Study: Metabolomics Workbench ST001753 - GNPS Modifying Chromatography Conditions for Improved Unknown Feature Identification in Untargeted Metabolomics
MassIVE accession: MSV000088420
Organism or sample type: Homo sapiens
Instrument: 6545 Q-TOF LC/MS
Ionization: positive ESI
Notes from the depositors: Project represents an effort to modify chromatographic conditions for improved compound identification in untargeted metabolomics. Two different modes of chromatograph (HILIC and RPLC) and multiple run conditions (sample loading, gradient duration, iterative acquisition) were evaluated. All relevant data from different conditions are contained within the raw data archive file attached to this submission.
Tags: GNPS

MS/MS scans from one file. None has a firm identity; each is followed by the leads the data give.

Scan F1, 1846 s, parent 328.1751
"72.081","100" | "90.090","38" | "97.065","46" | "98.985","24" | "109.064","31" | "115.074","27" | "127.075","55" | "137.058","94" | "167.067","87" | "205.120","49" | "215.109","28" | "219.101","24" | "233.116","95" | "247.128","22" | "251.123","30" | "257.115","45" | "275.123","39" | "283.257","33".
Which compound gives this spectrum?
Tentative composition C16H26NO6+.

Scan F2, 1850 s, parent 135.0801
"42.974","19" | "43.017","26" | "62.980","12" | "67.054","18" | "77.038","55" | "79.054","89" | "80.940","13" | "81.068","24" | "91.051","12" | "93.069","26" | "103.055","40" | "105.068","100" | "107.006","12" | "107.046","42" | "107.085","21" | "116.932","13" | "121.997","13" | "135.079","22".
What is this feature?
Ion C9H11O+, likely [M+H]+ of C9H10O; structure open. Estimated probability 0.81.
Peak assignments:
  43.017 C2H3O+ (C7H8 lost)
  67.054 C5H7+ (C4H4O lost)
  77.038 C6H5+ (C3H6O lost)
  79.054 C6H7+ (C3H4O lost)
  93.069 C7H9+ (C2H2O lost)
  103.055 C8H7+ (CH4O lost)
  107.085 C8H11+ (CO lost)
  135.079 C9H11O+ precursor
Chance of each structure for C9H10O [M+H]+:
  0.17 4-Ethylbenzaldehyde, CCc1ccc(C=O)cc1
  0.09 2,4-Dimethylbenzaldehyde, Cc1ccc(C=O)c(C)c1
  0.07 8-methylcycloocta-2,4,6-trien-1-one, CC1C=CC=CC=CC1=O
  0.67 something else

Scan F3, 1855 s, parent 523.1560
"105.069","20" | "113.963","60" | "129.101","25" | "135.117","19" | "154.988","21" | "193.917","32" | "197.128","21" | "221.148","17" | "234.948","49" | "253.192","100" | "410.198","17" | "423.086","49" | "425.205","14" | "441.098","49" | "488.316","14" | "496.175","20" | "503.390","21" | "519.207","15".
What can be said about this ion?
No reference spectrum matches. Formula: undetermined. Small ions: 135.117 C10H15+.

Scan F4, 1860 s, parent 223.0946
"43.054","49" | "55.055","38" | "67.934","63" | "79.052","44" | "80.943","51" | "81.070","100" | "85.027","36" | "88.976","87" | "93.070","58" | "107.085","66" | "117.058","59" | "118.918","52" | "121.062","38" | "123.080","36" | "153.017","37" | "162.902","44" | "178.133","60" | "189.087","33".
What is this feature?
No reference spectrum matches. Formula: undetermined. Small ions: 107.085 C8H11+, 93.070 C7H9+, 81.070 C6H9+, 43.054 C3H7+.

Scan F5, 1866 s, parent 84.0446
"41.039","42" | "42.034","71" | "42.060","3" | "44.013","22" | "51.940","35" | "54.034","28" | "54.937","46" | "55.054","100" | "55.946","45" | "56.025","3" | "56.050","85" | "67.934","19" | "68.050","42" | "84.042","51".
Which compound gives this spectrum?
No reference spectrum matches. Formula: undetermined. Neutral losses: CO to 56.050, CH2O to 54.034, C2H2O to 42.034, HNCO to 41.039. Small ions: 56.050 C3H6N+, 54.034 C3H4N+, 42.034 C2H4N+, 41.039 C3H5+.

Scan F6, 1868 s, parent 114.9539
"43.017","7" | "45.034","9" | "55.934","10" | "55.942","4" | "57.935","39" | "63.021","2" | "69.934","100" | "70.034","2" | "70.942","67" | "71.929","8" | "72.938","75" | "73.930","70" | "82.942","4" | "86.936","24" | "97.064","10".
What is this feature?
Reads as inorganic or metal-containing ion. Estimated probability 0.80.

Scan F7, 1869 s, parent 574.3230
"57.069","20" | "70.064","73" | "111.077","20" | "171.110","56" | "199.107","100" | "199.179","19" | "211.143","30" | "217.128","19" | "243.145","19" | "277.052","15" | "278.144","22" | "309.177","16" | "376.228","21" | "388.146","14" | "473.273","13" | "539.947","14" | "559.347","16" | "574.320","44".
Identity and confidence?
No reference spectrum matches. Formula: undetermined. Small ions: 70.064 C4H8N+, 57.069 C4H9+.

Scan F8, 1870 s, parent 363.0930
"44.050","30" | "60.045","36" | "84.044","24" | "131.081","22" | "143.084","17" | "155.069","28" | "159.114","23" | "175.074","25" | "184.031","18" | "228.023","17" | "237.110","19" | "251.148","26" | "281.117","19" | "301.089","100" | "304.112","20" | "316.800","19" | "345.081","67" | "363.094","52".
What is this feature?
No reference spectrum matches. Ranked ion formulas (unconfirmed): C15H15N4O7+, score 0.41. Small ions: 131.081 C5H11N2O2+, 84.044 C4H6NO+, 60.045 C2H6NO+, 44.050 C2H6N+.

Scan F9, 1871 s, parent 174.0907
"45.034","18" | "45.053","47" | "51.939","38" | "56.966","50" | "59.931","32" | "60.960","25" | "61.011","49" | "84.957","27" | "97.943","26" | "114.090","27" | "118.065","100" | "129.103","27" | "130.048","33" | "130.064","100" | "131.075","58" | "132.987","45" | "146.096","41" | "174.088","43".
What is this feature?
Ion C11H12NO+, likely [M+H]+ of C11H11NO; structure open. Much of the strong signal is not assigned to this ion.

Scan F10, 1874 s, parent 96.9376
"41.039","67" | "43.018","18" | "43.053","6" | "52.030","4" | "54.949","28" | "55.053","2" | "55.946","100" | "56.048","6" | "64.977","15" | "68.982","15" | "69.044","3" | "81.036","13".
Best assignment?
Reads as inorganic or metal-containing ion. Estimated probability 0.80.

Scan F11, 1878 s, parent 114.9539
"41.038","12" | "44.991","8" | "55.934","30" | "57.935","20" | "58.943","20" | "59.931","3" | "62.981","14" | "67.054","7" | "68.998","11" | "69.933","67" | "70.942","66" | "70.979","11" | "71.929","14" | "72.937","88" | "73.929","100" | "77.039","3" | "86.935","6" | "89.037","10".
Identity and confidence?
Reads as inorganic or metal-containing ion. Estimated probability 0.80.

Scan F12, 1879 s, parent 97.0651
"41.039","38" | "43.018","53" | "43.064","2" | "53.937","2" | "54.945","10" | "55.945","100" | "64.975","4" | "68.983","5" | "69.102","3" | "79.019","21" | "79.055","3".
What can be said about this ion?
The ion is C6H9O+. This scan alone may not settle the call. Much of the strong signal is not assigned to this ion.

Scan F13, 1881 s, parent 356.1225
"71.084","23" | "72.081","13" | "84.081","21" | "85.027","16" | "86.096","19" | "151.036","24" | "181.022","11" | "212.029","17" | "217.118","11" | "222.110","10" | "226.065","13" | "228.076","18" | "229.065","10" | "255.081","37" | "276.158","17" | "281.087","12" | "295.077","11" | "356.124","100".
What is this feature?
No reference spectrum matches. Formula: undetermined. Neutral losses: HPO3 to 276.158. Small ions: 86.096 C5H12N+, 84.081 C5H10N+, 72.081 C4H10N+.

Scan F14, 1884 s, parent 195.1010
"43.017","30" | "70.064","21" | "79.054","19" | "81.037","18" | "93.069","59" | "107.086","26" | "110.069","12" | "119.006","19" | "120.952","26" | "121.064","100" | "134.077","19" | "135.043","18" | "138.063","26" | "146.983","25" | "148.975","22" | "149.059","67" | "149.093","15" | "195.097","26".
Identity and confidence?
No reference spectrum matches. Formula: undetermined. Neutral losses: C2H6O to 149.059. Small ions: 107.086 C8H11+, 93.069 C7H9+, 79.054 C6H7+, 43.017 C2H3O+.

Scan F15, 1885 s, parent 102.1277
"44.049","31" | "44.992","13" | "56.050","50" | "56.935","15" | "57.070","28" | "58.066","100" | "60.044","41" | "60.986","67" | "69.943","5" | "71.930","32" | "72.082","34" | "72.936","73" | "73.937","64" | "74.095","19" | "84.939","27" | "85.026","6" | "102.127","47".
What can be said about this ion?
Tentative composition C6H16N+. This scan alone may not settle the call. Much of the strong signal is not assigned to this ion.

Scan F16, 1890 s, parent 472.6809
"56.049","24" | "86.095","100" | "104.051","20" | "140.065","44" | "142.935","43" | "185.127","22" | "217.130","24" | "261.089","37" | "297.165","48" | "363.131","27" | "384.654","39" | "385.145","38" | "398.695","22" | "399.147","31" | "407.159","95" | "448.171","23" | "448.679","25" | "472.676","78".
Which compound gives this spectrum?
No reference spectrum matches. Formula: undetermined. Small ions: 56.049 C3H6N+.

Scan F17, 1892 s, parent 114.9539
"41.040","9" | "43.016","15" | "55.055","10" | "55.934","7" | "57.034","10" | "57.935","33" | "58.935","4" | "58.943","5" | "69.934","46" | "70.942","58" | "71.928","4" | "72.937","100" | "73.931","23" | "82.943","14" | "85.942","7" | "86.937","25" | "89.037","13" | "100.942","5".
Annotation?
Reads as inorganic or metal-containing ion. Estimated probability 0.80.

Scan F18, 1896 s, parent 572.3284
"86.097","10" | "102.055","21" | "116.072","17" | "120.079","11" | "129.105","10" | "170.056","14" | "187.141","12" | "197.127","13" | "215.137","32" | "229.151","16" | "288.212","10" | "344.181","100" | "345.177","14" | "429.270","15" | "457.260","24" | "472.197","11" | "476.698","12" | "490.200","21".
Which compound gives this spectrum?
Tentative composition C26H46N5O9+. Estimated probability 0.78.
Peak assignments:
  86.097 C5H12N+
  102.055 C4H8NO2+
  170.056 C6H8N3O3+
  344.181 C15H26N3O6+
  345.177 C14H25N4O6+
  429.270 C20H37N4O6+ (C6H9NO3 lost)
Chance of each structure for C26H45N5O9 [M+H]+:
  0.10 CCC(C)C(NC(=O)C(CCC(=O)O)NC(=O)C(CC(C)C)NC(=O)C(N)C(C)O)C(=O)N1CCCC1C(=O)O (in silico)
  0.03 CC(C)CC(N)C(=O)NC(C(=O)NC(CCC(=O)O)C(=O)NC(CC(C)C)C(=O)N1CCCC1C(=O)O)C(C)O (in silico)
  0.87 something else

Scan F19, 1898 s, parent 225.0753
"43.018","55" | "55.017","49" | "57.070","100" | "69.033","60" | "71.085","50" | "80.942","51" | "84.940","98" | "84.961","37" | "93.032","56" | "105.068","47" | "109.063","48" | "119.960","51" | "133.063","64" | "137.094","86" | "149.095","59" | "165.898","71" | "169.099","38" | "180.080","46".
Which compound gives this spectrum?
Tentative composition C11H13O5+. Much of the strong signal is not assigned to this ion.

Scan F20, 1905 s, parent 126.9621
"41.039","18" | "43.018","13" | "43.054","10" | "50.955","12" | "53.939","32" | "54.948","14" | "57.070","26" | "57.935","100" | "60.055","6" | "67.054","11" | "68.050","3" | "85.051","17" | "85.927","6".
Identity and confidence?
Reads as inorganic or metal-containing ion. Estimated probability 0.80.

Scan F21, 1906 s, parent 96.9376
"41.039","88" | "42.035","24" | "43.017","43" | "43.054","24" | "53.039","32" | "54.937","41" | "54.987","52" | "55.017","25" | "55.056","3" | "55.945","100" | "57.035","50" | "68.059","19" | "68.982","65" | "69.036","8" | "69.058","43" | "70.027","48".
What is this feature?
Reads as inorganic or metal-containing ion. This scan alone may not settle the call. Estimated probability 0.78.

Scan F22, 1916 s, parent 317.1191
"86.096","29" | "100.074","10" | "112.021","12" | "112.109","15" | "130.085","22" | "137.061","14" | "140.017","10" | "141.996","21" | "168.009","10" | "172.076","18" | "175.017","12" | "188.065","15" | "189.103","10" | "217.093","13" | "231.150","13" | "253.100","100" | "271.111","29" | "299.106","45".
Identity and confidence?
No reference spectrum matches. Formula: undetermined. Small ions: 86.096 C5H12N+.

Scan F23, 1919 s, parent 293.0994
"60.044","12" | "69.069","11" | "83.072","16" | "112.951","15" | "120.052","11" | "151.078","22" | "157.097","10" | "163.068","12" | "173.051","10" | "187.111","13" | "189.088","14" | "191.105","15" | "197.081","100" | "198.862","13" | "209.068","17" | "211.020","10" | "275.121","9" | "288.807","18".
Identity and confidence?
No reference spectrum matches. Formula: undetermined. Small ions: 60.044 C2H6NO+.

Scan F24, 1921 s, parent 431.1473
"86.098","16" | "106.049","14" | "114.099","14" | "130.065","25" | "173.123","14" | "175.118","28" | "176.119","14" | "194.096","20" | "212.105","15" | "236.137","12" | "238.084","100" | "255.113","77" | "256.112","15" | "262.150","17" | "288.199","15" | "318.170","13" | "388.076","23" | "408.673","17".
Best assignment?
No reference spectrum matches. Formula: undetermined. Small ions: 130.065 C9H8N+.

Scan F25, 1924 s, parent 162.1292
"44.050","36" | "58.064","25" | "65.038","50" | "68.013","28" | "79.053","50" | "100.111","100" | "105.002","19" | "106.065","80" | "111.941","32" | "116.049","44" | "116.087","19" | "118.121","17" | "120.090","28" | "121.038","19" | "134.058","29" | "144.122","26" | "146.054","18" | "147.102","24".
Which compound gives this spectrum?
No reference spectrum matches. Formula: undetermined. Neutral losses: C2H6O to 116.087. Small ions: 106.065 C7H8N+, 100.111 C6H14N+, 65.038 C5H5+, 44.050 C2H6N+.
